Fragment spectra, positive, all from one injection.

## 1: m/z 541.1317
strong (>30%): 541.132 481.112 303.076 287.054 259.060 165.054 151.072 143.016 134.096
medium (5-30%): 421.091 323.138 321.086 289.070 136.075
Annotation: Precursor loses C2H4O2 to 481.112. Small ions: 136.075 C8H10NO+, 134.096 C9H12N+. Often a marker: 136.075 (tyrosine immonium); isomers are possible. Retention 4.1 min.

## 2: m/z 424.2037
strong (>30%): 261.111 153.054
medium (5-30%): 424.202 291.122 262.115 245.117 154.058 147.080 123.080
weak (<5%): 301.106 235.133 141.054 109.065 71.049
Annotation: Small ions: 153.054 C8H9O3+, 123.080 C8H11O+. Retention 4.1 min.

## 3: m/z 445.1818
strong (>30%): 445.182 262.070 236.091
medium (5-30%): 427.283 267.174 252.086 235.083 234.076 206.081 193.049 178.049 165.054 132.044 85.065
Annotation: Small ions: 85.065 C5H9O+. Retention 4.1 min.

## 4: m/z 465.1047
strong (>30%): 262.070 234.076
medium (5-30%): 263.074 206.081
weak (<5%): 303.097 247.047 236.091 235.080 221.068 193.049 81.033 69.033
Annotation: [M+H]+ of C21H21ClN2O8; best candidate, uncertain: N-Me-trichodermamide B, COc1ccc2cc(N(C)C(=O)C3=NOC4C(O)C=CC(Cl)C4(O)C3)c(=O)oc2c1OC. Class: Coumarins and derivatives. Confidence 0.55. Retention 4.1 min.
Peaks:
m/z 193.049 C10H9O4+
m/z 206.081 C11H12NO3+
m/z 234.076 C12H12NO4+
m/z 262.070 C13H12NO5+
Candidates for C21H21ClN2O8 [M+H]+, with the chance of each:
N-Me-trichodermamide B, COc1ccc2cc(N(C)C(=O)C3=NOC4C(O)C=CC(Cl)C4(O)C3)c(=O)oc2c1OC 55%
none of these 45%

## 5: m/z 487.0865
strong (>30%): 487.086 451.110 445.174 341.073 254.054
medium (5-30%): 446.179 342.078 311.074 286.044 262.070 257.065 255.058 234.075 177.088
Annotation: Best ion formula, uncertain: C21H21ClN2NaO8+. Confidence 0.58. Retention 4.1 min.
Peaks:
m/z 177.088 C9H14NaO2+
m/z 234.075 C12H12NO4+
m/z 254.054 C10H14ClNNaO3+
m/z 262.070 C13H12NO5+
m/z 286.044 C10H14ClNNaO5+
m/z 451.110 C21H20N2NaO8+
m/z 487.086 precursor

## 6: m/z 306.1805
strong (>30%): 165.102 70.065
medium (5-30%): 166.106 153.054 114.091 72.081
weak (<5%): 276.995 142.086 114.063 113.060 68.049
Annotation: Best ion formula, uncertain: C16H24N3O3+. Confidence 0.83. Retention 4.1 min.
Peaks:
m/z 70.065 C4H8N+
m/z 72.081 C4H10N+
m/z 113.060 C6H9O2+
m/z 114.091 C6H12NO+
m/z 153.054 C8H9O3+
m/z 165.102 C9H13N2O+

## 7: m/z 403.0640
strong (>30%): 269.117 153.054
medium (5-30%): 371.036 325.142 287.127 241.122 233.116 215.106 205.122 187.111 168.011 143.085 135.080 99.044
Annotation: Small ions: 153.054 C8H9O3+, 143.085 C11H11+, 135.080 C9H11O+, 99.044 C5H7O2+. Retention 4.1 min.

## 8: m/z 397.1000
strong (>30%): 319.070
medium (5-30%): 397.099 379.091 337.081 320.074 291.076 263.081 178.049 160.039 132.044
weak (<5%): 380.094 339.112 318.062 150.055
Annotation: Formula candidates: C18H18N2NaO7+ (score 0.80, explains 86%). The first would be C18H18N2O7 as [M+Na]+. Assuming C18H18N2NaO7+: assigned ions: 337.081 C18H13N2O5+, 319.070 C18H11N2O4+, 291.076 C17H11N2O3+, 263.081 C16H11N2O2+, 178.049 C9H8NO3+, 160.039 C9H6NO2+, 150.055 C8H8NO2+, 132.044 C8H6NO+. Retention 4.1 min.

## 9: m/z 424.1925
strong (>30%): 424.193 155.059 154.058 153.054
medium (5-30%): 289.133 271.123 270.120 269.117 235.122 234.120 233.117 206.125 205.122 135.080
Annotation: Small ions: 153.054 C8H9O3+, 135.080 C9H11O+. Retention 4.1 min.

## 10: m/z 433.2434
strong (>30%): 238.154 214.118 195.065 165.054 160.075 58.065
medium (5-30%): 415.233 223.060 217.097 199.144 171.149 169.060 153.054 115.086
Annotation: [M+H]+ of C22H32N4O5; a weak lead is CC(C)CC1NC(=O)C(C)N(C)C(=O)CNC(=O)C(C(O)c2ccccc2)N(C)C1=O or something close to it. Class: Carboxylic acids and derivatives. Confidence 0.61. Retention 4.2 min.
Peaks:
m/z 58.065 C3H8N+
m/z 115.086 C5H11N2O+
m/z 153.054 C8H9O3+
m/z 160.075 C10H10NO+
m/z 165.054 C9H9O3+
m/z 169.060 C7H9N2O3+
m/z 171.149 C9H19N2O+
m/z 195.065 C10H11O4+
m/z 199.144 C10H19N2O2+
m/z 214.118 C9H16N3O3+
m/z 217.097 C12H13N2O2+
m/z 223.060 C11H11O5+
m/z 238.154 C12H20N3O2+
m/z 415.233 C22H31N4O4+
Candidates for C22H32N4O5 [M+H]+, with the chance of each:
CC(C)CC1NC(=O)C(C)N(C)C(=O)CNC(=O)C(C(O)c2ccccc2)N(C)C1=O 61%
none of these 39%

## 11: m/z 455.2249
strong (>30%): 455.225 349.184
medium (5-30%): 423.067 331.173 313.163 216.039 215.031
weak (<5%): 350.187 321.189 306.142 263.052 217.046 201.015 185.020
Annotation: C22H32N4NaO5+; most likely C22H32N4O5 as [M+Na]+. No structure assigned. Confidence 0.80. Retention 4.2 min.
Peaks:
m/z 185.020 C9H6NaO3+
m/z 201.015 C9H6NaO4+
m/z 215.031 C10H8NaO4+
m/z 216.039 C10H9NaO4+•
m/z 217.046 C10H10NaO4+
m/z 306.142 C13H21N3NaO4+
m/z 313.163 C15H22N4NaO2+
m/z 321.189 C14H26N4NaO3+
m/z 331.173 C15H24N4NaO3+
m/z 349.184 C15H26N4NaO4+
m/z 455.225 precursor
Candidates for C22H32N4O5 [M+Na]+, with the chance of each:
CC(C)CC1NC(=O)C(C)N(C)C(=O)CNC(=O)C(C(O)c2ccccc2)N(C)C1=O 51%
none of these 49%

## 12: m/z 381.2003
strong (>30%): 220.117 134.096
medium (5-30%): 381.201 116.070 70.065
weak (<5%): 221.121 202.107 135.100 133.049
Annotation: Best ion formula, uncertain: C19H29N2O6+. This scan alone may not settle the call. Confidence 0.71. Retention 4.2 min.
Peaks:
m/z 70.065 C4H8N+
m/z 116.070 C5H10NO2+
m/z 134.096 C9H12N+
m/z 220.117 C9H18NO5+
m/z 381.201 precursor

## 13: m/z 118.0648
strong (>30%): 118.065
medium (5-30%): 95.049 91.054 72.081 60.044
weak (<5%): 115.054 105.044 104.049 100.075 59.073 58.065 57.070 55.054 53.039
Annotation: Composition C8H8N+; not identified further. Retention 4.2 min.

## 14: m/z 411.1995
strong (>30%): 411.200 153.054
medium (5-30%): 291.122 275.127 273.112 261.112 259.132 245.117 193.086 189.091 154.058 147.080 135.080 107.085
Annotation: Small ions: 153.054 C8H9O3+, 135.080 C9H11O+, 107.085 C8H11+. Retention 4.2 min.

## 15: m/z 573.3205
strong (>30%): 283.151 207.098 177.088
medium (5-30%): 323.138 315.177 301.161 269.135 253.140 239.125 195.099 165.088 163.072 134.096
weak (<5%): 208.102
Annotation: Small ions: 134.096 C9H12N+. Retention 4.2 min.

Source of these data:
Organism listed for the study: Alternaria
Acquired on: Q Exactive
Method: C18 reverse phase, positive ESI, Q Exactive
Extract: ethyl acetate
Time: 3 weeks
Material: fungal culture extract
Dataset: Chemical and Genetic Fungal Diversity
Keywords: LCMS, ALTERNARIA
Accession: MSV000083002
